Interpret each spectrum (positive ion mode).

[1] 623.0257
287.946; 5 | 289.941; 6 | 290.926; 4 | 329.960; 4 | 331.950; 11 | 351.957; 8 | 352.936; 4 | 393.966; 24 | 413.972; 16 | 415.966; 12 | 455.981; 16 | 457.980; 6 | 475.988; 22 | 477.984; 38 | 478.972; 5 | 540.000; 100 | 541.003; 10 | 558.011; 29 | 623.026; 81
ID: Reads as inorganic or metal-containing ion. Estimated probability 0.80. It comes off at 14.0 min.

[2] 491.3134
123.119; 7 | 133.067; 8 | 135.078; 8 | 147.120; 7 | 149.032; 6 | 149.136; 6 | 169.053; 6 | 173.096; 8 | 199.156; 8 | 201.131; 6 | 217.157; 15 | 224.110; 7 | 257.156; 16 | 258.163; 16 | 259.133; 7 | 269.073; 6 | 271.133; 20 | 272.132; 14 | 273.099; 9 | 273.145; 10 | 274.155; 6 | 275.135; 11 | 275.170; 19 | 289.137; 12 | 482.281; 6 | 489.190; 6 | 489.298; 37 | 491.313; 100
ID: Fragments with one fitting formula: 123.119 C9H15+. It comes off at 7.4 min.

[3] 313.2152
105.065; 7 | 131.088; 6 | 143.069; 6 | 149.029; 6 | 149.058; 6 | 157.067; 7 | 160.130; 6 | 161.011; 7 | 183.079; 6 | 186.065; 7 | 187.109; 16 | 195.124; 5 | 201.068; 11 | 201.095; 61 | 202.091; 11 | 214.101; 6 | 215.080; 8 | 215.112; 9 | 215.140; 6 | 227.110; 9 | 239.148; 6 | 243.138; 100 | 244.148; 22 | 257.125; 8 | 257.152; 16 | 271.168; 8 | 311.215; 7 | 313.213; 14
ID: Likely formula C21H28O2 ([M+H]+, ion C21H29O2+). Estimated probability 0.79. It comes off at 6.7 min.
Assigned peaks: 271.168 C18H23O2+; 257.152 C17H21O2+; 243.138 C16H19O2+; 227.110 C15H15O2+; 157.067 C11H9O+; 131.088 C10H11+

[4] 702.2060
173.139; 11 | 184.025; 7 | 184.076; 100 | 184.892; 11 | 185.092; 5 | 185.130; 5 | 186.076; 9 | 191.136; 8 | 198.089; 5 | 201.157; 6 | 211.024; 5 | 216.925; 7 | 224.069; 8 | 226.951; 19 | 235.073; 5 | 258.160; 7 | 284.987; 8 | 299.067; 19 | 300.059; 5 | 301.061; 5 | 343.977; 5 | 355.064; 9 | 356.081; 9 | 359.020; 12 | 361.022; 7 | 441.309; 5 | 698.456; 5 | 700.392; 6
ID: Reads as siloxane background ion. This scan alone may not settle the call. Estimated probability 0.83. It comes off at 8.5 min.

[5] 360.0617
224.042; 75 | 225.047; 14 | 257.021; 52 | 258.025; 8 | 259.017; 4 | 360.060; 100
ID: Tentative composition C20H14N3S2+. Estimated probability 0.58. It comes off at 6.8 min.
Assigned peaks: 360.060 C20H14N3S2+ precursor; 257.021 C13H9N2S2+

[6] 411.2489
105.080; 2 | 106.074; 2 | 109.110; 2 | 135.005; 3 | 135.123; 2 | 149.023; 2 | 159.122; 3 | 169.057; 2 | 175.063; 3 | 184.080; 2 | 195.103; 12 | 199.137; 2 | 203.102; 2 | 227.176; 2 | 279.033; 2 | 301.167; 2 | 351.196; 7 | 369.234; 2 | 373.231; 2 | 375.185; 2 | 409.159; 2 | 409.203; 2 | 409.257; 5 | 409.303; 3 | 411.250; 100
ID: Tentative composition C24H36NaO4+. Another ion of the same compound would help confirm this. It comes off at 6.6 min.

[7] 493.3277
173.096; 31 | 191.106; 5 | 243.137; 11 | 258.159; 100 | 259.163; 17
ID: Tentative composition C30H46NaO4+. Another ion of the same compound would help confirm this. Estimated probability 0.83. It comes off at 6.4 min.

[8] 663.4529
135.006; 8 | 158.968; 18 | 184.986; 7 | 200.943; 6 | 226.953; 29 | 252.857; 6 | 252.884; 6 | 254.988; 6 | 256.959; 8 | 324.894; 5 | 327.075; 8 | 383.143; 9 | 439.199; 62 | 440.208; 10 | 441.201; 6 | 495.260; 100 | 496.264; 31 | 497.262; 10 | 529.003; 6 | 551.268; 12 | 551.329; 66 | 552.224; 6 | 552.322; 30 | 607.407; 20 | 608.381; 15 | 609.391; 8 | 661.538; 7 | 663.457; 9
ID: Likely formula C42H63O4P ([M+H]+, ion C42H64O4P+). Much of the strong signal is not assigned to this ion. It comes off at 9.7 min.

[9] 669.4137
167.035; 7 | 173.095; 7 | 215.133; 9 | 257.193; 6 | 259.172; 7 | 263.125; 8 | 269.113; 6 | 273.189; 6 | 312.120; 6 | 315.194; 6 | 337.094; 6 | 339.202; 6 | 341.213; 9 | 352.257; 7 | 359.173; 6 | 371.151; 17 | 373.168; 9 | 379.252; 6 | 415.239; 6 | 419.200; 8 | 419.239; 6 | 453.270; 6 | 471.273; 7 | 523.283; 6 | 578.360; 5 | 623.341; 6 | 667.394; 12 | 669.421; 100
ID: Tentative composition C34H62NaO11+. Another ion of the same compound would help confirm this. Estimated probability 0.71. It comes off at 6.1 min.
Assigned peaks: 669.421 C34H62NaO11+ precursor; 453.270 C21H41O10+; 419.239 C22H36NaO6+; 415.239 C21H35O8+; 339.202 C15H31O8+; 273.189 C18H25O2+; 263.125 C13H20NaO4+; 259.172 C17H23O2+; 257.193 C18H25O+; 167.035 C8H7O4+

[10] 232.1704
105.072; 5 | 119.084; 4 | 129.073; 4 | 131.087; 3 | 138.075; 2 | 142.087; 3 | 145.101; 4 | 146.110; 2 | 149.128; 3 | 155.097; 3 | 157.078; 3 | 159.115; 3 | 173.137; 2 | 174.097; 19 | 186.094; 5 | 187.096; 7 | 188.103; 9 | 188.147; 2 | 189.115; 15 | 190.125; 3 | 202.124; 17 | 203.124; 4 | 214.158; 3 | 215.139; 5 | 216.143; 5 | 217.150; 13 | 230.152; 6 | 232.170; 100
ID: Tentative composition C15H22NO+. It comes off at 6.6 min.

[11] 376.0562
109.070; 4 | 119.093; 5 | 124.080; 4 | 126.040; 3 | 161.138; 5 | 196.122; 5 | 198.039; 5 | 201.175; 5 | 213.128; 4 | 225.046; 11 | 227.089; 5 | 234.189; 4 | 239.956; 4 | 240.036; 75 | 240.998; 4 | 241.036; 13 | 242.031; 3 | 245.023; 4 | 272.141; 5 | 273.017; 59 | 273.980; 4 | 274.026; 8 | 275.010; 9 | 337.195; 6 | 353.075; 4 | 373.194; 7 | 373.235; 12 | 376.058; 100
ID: No annotation. It comes off at 6.2 min.

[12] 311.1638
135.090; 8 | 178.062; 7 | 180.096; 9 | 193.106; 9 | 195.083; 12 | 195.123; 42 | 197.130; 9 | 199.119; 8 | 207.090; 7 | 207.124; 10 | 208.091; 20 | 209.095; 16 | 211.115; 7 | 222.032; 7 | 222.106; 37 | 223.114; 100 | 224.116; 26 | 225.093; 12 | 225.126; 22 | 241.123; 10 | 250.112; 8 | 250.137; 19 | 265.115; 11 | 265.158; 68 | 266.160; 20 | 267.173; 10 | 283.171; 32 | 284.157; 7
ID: Likely formula C20H22O3 ([M+H]+, ion C20H23O3+). Estimated probability 0.73. It comes off at 6.1 min.
Assigned peaks: 283.171 C19H23O2+; 267.173 C19H23O+; 265.158 C19H21O+; 241.123 C16H17O2+; 225.126 C16H17O+; 225.093 C15H13O2+; 223.114 C16H15O+; 211.115 C15H15O+; 195.083 C14H11O+

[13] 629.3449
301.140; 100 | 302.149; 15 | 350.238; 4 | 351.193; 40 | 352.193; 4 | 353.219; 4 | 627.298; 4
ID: Tentative composition C30H55NaO10P+. Another ion of the same compound would help confirm this. Estimated probability 0.52. It comes off at 6.6 min.

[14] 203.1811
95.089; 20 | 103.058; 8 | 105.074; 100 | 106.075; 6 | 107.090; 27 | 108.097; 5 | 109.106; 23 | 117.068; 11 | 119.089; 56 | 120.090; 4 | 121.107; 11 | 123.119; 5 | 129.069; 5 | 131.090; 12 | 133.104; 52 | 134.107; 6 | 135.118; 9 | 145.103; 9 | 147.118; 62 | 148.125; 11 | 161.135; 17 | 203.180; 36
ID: Composition C15H23+; not identified further. Much of the strong signal is not assigned to this ion. It comes off at 6.1 min.

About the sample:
Source given for the study: animalia
Instrument: maXis
Preparation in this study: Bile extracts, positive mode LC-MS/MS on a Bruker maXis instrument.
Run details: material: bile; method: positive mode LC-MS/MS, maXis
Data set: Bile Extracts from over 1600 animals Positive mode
